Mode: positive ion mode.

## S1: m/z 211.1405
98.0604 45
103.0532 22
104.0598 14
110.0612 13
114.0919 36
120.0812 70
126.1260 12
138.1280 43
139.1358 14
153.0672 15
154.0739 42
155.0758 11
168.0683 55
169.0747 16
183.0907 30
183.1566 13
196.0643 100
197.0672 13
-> Small ions: 138.1280 C9H16N+. No formula scored well. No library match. Eluted at 1130 s.

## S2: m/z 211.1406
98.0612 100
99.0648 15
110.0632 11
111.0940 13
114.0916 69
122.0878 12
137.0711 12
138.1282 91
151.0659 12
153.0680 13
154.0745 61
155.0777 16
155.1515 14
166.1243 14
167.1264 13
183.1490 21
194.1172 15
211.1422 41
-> Small ions: 138.1282 C9H16N+. No formula scored well. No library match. Eluted at 1136 s.

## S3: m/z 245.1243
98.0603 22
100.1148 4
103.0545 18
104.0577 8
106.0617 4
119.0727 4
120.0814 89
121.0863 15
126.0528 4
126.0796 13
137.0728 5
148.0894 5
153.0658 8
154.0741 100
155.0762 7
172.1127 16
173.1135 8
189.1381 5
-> Small ions: 172.1127 C12H14N+, 120.0814 C8H10N+, 103.0545 C8H7+. Commonly read as 120.0814 (phenylalanine immonium), though other structures fit. No formula scored well. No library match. Eluted at 1184 s.

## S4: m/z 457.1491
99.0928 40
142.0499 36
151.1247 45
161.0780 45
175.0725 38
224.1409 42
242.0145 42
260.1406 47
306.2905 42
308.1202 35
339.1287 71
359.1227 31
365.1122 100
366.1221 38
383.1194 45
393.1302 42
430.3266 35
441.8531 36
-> [M+H]+ of C23H19F3N4O3; a weak lead is Dilmapimod, Cc1cc(F)ccc1-c1nc(NC(CO)CO)nc2c1ccc(=O)n2-c1c(F)cccc1F or something close to it. A better scan would help confirm this. Eluted at 1205 s.
Ranked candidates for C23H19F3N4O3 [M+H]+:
- Dilmapimod, Cc1cc(F)ccc1-c1nc(NC(CO)CO)nc2c1ccc(=O)n2-c1c(F)cccc1F (0.37)
- none of these (0.63)
Peak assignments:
- 99.0928 = C5H11N2+
- 142.0499 = C6H8NO3+
- 161.0780 = C8H11F2O+
- 175.0725 = C9H10F3+
- 383.1194 = C21H17F2N2O3+ loss of C2H3FN2
- 393.1302 = C22H16F3N4+ loss of CH2O2 + H2O

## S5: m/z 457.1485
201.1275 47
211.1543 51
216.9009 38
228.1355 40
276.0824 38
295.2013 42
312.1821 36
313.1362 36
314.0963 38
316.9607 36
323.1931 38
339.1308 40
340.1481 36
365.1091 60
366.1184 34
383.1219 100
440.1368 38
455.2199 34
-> Best ion formula, uncertain: C23H20F3N4O3+. A better scan would help confirm this. Eluted at 1209 s.

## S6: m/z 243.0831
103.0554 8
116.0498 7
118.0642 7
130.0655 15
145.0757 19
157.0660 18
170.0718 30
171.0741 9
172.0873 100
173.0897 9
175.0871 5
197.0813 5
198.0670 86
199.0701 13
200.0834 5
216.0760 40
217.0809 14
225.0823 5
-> Small ions: 116.0498 C8H6N+. No formula scored well. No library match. Eluted at 1245 s.

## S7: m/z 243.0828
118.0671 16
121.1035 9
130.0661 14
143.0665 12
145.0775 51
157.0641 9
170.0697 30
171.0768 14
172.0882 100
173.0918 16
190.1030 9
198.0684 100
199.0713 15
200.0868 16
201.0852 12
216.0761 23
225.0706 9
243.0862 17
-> No formula scored well. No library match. Eluted at 1248 s.

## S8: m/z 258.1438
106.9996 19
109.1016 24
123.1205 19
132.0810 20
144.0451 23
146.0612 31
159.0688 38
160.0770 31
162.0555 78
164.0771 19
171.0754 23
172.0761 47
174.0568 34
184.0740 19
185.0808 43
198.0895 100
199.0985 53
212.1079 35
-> No formula scored well. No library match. Eluted at 1509 s.

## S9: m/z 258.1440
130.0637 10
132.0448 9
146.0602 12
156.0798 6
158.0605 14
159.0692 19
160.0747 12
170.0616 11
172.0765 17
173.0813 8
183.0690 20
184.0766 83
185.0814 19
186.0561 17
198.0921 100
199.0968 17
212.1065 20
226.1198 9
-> Likely calcium adduct ion: CaC14H22N2+. Eluted at 1513 s.

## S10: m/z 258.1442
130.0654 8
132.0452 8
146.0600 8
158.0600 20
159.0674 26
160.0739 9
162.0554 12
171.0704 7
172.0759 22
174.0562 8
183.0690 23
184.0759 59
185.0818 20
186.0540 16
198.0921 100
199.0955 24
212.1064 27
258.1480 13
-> Likely calcium adduct ion: CaC14H22N2+. Eluted at 1514 s.

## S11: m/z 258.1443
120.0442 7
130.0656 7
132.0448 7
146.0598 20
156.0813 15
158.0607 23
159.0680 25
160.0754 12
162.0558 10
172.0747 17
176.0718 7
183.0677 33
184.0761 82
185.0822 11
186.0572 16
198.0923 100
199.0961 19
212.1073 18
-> Likely calcium adduct ion: CaC14H22N2+. Eluted at 1517 s.

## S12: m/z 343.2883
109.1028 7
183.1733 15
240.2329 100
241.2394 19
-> Small ions: 109.1028 C8H13+. Ranked ion formulas (unconfirmed): C21H35N4+ (score 0.20, explains 66%). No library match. Eluted at 1519 s.

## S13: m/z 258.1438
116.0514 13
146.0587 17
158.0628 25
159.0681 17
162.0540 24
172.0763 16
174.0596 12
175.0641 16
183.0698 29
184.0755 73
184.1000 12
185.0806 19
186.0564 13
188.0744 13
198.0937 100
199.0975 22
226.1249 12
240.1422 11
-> Likely calcium adduct ion: CaC14H22N2+. Eluted at 1520 s.

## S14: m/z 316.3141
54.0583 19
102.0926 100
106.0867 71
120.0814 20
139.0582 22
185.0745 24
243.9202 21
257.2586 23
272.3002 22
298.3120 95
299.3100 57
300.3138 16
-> Small ions: 106.0867 C4H12NO2+, 102.0926 C5H12NO+. No formula scored well. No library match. Eluted at 1533 s.

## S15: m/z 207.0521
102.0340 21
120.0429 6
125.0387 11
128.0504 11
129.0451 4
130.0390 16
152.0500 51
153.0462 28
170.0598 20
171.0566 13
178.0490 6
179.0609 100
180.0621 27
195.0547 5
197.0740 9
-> Small ions: 128.0504 C9H6N+, 102.0340 C7H4N+. No formula scored well. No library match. Eluted at 1561 s.

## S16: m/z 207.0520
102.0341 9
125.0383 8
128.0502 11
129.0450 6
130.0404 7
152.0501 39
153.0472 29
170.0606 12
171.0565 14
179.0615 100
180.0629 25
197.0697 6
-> Likely calcium adduct ion: CaC13H11+. Eluted at 1565 s.

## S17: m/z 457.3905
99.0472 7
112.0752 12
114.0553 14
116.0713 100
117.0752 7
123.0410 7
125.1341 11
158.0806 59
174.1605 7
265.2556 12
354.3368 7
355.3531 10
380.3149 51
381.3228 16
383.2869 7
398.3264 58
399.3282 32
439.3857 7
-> Small ions: 174.1605 C8H20N3O+, 125.1341 C9H17+, 116.0713 C5H10NO2+, 114.0553 C5H8NO2+. No formula scored well. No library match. Eluted at 1592 s.

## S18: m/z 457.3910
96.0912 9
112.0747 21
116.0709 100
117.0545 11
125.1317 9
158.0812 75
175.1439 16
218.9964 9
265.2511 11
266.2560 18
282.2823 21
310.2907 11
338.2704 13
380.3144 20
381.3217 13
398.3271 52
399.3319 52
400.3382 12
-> Small ions: 125.1317 C9H17+, 117.0545 C5H9O3+, 116.0709 C5H10NO2+. No formula scored well. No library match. Eluted at 1595 s.

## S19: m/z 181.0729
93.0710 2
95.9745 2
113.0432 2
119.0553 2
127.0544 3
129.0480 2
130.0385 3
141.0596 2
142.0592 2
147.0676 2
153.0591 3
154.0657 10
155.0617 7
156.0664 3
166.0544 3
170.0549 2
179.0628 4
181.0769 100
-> Small ions: 127.0544 C10H7+. No formula scored well. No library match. Eluted at 1601 s.

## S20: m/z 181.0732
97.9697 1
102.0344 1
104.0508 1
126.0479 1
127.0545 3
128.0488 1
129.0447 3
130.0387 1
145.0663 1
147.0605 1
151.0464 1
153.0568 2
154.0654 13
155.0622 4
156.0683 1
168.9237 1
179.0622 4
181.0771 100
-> Small ions: 127.0545 C10H7+, 102.0344 C7H4N+. No formula scored well. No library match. Eluted at 1603 s.

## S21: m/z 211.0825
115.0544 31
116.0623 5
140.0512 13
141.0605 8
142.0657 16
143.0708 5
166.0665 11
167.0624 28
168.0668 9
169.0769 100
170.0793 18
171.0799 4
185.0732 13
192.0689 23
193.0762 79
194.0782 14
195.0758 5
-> Small ions: 115.0544 C9H7+. No formula scored well. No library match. Eluted at 1678 s.

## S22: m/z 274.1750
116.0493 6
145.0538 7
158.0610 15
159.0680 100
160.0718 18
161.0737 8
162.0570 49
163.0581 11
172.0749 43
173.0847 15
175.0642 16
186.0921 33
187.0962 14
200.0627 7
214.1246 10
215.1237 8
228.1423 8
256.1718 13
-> No formula scored well. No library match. Eluted at 1683 s.

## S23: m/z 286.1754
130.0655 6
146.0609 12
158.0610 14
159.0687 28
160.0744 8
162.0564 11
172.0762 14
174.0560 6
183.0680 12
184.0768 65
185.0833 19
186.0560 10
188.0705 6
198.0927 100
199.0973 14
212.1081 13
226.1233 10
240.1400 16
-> Ranked ion formulas (unconfirmed): C13H24N3O4+ (score 0.08, explains 41%). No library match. Eluted at 1716 s.

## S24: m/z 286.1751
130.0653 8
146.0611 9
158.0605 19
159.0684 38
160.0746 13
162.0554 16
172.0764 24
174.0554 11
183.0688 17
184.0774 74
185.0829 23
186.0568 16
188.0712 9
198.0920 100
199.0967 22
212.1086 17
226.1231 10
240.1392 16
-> Ranked ion formulas (unconfirmed): C13H24N3O4+ (score 0.08, explains 45%). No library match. Eluted at 1717 s.

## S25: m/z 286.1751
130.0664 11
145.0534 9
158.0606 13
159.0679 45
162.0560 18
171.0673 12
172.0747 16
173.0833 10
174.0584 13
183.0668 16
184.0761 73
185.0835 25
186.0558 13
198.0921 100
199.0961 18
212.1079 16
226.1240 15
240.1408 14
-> Ranked ion formulas (unconfirmed): C13H24N3O4+ (score 0.35, explains 53%). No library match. Eluted at 1719 s.

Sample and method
Source: Pseudomonas aeruginosa
Mass spectrometer: maXis
Preparation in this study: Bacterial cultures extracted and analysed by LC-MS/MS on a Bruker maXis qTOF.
Strain: PAO1
Treatment: phenazine-1-carboxamide
Genotype: wild type
Data set: Paeruginosa PAO1 - PhzF2 metabolomics
